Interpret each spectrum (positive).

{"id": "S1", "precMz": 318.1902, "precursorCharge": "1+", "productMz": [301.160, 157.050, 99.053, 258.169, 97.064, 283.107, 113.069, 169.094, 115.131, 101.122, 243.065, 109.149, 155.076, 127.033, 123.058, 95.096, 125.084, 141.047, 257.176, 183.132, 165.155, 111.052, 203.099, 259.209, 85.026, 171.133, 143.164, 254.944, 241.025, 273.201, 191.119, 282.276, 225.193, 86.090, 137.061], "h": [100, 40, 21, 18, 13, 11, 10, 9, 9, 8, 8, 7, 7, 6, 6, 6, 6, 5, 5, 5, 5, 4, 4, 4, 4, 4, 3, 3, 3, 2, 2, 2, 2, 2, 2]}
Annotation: The ion is C15H28NO6+. A better scan would help confirm this. Observed at 3.3 min.

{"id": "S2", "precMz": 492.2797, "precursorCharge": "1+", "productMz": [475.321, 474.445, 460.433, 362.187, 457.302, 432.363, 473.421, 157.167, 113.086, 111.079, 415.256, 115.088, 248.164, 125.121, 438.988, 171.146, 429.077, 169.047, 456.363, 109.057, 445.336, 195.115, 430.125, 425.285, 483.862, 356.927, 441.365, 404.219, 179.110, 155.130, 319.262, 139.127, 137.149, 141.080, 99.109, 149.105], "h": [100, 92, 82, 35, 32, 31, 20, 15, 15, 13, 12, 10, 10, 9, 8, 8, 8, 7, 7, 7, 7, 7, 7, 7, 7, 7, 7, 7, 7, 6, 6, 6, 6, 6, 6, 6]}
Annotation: The ion is C23H42NO10+. A better scan would help confirm this. Much of the strong signal is not assigned to this ion. Observed at 3.3 min.

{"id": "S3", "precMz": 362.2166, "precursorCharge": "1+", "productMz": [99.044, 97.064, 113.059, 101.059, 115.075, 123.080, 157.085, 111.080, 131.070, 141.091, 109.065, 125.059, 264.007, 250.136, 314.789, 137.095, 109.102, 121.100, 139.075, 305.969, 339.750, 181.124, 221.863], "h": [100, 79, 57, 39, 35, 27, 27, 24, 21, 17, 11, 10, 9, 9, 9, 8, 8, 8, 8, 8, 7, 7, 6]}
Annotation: Likely formula C17H28O7 ([M+NH4]+, ion C17H32NO7+). Estimated probability 0.79. Observed at 3.4 min.
Peak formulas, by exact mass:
97.064 C6H9O+
99.044 C5H7O2+
101.059 C5H9O2+
109.065 C7H9O+
109.102 C8H13+
111.080 C7H11O+
113.059 C6H9O2+
115.075 C6H11O2+
121.100 C9H13+
123.080 C8H11O+
125.059 C7H9O2+
131.070 C6H11O3+
137.095 C9H13O+
139.075 C8H11O2+
141.091 C8H13O2+
157.085 C8H13O3+

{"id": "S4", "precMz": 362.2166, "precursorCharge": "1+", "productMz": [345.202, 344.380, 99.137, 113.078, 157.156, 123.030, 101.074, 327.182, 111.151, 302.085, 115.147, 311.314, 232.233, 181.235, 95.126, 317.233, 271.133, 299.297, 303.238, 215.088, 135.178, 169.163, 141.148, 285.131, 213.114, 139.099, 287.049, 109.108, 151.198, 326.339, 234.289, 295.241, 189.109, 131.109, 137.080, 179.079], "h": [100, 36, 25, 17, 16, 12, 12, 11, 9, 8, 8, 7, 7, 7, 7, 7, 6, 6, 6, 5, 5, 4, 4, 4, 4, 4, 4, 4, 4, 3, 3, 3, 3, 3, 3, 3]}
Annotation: The ion is C17H32NO7+. A better scan would help confirm this. Much of the strong signal is not assigned to this ion. Observed at 3.4 min.

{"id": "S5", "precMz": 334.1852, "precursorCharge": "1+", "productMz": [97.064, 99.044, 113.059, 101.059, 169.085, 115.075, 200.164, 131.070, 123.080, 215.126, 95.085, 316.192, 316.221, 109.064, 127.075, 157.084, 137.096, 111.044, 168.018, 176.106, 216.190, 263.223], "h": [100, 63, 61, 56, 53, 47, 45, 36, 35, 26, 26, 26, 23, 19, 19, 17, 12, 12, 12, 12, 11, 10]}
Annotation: The ion is C15H28NO7+. A better scan would help confirm this. Estimated probability 0.95. Observed at 3.4 min.
Peak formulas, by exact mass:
95.085 C7H11+
97.064 C6H9O+
99.044 C5H7O2+
101.059 C5H9O2+
109.064 C7H9O+
111.044 C6H7O2+
113.059 C6H9O2+
115.075 C6H11O2+
123.080 C8H11O+
127.075 C7H11O2+
131.070 C6H11O3+
137.096 C9H13O+
169.085 C9H13O3+
176.106 C11H14NO+
200.164 C11H22NO2+
215.126 C11H19O4+

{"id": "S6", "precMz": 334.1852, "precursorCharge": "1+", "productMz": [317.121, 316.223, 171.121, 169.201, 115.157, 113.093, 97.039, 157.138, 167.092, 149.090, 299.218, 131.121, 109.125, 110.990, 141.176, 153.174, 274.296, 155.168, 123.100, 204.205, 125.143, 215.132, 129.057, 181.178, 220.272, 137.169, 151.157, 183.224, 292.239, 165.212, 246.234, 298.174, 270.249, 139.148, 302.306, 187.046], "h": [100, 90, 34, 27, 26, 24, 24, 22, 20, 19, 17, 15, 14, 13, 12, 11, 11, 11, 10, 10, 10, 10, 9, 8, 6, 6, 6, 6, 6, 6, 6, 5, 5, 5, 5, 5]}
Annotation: The ion is C15H28NO7+. A better scan would help confirm this. Much of the strong signal is not assigned to this ion. Observed at 3.4 min.

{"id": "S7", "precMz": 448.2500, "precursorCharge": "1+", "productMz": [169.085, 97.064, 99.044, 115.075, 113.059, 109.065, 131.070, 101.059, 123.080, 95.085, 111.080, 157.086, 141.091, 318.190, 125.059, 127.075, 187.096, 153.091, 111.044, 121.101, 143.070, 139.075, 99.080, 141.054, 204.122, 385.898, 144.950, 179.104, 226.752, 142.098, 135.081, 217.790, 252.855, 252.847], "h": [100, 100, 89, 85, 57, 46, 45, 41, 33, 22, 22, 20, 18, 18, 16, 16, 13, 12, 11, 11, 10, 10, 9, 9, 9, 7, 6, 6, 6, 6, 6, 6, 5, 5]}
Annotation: Ion formula probably C21H38NO9+. Estimated probability 0.59. Observed at 3.4 min.
Peak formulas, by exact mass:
95.085 C7H11+
97.064 C6H9O+
99.044 C5H7O2+
99.080 C6H11O+
101.059 C5H9O2+
109.065 C7H9O+
111.044 C6H7O2+
111.080 C7H11O+
113.059 C6H9O2+
115.075 C6H11O2+
121.101 C9H13+
123.080 C8H11O+
125.059 C7H9O2+
127.075 C7H11O2+
131.070 C6H11O3+
135.081 C9H11O+
139.075 C8H11O2+
141.054 C7H9O3+
141.091 C8H13O2+
143.070 C7H11O3+
153.091 C9H13O2+
157.086 C8H13O3+
169.085 C9H13O3+
187.096 C9H15O4+
204.122 C9H18NO4+
318.190 C15H28NO6+

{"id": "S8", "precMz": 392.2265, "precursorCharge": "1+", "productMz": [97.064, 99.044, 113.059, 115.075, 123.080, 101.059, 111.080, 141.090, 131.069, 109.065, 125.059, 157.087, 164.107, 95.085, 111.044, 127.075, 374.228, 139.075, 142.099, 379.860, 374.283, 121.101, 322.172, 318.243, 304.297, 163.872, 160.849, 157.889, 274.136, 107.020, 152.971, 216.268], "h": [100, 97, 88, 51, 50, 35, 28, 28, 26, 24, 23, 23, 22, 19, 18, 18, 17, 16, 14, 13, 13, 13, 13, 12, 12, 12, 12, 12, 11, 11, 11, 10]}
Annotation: Ion formula probably C18H34NO8+. Estimated probability 0.64. Observed at 3.4 min.
Peak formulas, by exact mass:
95.085 C7H11+
97.064 C6H9O+
99.044 C5H7O2+
101.059 C5H9O2+
109.065 C7H9O+
111.044 C6H7O2+
111.080 C7H11O+
113.059 C6H9O2+
115.075 C6H11O2+
121.101 C9H13+
123.080 C8H11O+
125.059 C7H9O2+
127.075 C7H11O2+
131.069 C6H11O3+
139.075 C8H11O2+
141.090 C8H13O2+
164.107 C10H14NO+

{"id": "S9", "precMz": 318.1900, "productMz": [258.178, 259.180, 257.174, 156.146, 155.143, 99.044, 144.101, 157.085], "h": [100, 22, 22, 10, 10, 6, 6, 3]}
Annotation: The ion is C15H28NO6+. A better scan would help confirm this. Observed at 3.4 min.

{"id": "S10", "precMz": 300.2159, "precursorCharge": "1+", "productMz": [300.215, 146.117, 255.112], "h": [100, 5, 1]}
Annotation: Ion formula probably C16H30NO4+. Estimated probability 0.73. Observed at 3.4 min.
Peak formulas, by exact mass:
146.117 C7H16NO2+
300.215 C16H30NO4+ precursor

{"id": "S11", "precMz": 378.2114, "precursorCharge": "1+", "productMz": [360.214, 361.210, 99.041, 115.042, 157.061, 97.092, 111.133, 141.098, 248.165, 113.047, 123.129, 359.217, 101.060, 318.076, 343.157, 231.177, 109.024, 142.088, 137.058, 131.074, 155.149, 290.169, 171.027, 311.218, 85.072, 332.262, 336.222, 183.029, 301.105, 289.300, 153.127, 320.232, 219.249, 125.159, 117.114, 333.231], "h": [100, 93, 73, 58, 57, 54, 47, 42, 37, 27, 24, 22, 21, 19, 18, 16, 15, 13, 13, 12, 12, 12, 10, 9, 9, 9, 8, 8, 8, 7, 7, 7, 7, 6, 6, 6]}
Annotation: Fragments with one fitting formula: 153.127 C10H17O+, 101.060 C5H9O2+. Observed at 3.5 min.

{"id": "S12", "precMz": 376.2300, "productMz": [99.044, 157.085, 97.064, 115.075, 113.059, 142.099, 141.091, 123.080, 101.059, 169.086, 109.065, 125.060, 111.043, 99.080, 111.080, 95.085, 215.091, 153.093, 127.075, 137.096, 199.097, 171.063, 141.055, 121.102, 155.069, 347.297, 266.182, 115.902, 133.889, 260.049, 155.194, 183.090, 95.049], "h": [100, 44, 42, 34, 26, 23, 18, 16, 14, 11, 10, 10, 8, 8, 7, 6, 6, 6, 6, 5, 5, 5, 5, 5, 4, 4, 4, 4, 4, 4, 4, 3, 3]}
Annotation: Candidate ion formulas, none certain: C16H35NNaO7+ 0.77. The first would be C16H35NO7 as [M+Na]+. Assuming C16H35NNaO7+: main product ions: 199.097 C10H15O4+, 169.086 C9H13O3+, 157.085 C8H13O3+, 155.069 C8H11O3+, 141.091 C8H13O2+, 141.055 C7H9O3+, 137.096 C9H13O+, 127.075 C7H11O2+, 125.060 C7H9O2+, 123.080 C8H11O+, 121.102 C9H13+, 115.075 C6H11O2+, 113.059 C6H9O2+, 111.080 C7H11O+, 111.043 C6H7O2+, 109.065 C7H9O+, 101.059 C5H9O2+, 99.080 C6H11O+, 99.044 C5H7O2+, 97.064 C6H9O+, 95.085 C7H11+. Observed at 3.5 min.

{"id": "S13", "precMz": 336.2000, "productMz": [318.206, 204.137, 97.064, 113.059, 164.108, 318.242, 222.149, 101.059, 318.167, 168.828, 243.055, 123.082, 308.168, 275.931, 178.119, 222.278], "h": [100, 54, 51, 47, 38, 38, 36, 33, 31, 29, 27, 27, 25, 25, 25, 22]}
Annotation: Ion formula probably C15H30NO7+. A better scan would help confirm this. Observed at 3.5 min.

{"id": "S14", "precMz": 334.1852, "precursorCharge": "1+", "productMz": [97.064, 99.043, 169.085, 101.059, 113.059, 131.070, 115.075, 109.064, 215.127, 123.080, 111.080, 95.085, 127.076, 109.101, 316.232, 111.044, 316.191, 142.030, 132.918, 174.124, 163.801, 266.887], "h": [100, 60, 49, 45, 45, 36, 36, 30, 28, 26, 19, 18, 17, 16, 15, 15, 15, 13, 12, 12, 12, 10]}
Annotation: Likely formula C15H24O7 ([M+NH4]+, ion C15H28NO7+). A better scan would help confirm this. Estimated probability 0.75. Observed at 3.6 min.
Peak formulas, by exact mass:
95.085 C7H11+
97.064 C6H9O+
99.043 C5H7O2+
101.059 C5H9O2+
109.064 C7H9O+
109.101 C8H13+
111.044 C6H7O2+
111.080 C7H11O+
113.059 C6H9O2+
115.075 C6H11O2+
123.080 C8H11O+
127.076 C7H11O2+
131.070 C6H11O3+
169.085 C9H13O3+
215.127 C11H19O4+

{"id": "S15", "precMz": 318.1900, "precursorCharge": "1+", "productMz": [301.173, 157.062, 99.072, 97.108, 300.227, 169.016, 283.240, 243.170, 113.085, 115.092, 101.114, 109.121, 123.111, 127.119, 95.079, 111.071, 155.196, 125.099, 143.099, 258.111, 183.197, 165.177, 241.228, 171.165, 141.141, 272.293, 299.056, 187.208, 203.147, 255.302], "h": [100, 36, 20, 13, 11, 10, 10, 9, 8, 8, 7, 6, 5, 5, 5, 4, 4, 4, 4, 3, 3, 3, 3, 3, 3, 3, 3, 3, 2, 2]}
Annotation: The ion is C15H28NO6+. A better scan would help confirm this. Much of the strong signal is not assigned to this ion. Observed at 3.6 min.

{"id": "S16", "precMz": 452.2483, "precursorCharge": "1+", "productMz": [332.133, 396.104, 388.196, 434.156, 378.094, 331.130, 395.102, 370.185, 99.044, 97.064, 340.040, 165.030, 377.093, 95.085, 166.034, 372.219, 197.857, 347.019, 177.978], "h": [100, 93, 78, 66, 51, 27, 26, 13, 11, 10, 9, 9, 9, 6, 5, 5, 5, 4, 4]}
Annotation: Fragments with one fitting formula: 99.044 C5H7O2+, 97.064 C6H9O+, 95.085 C7H11+. Observed at 3.6 min.

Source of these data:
Species: Homo sapiens
MS platform: LTQ Velos ETD
Run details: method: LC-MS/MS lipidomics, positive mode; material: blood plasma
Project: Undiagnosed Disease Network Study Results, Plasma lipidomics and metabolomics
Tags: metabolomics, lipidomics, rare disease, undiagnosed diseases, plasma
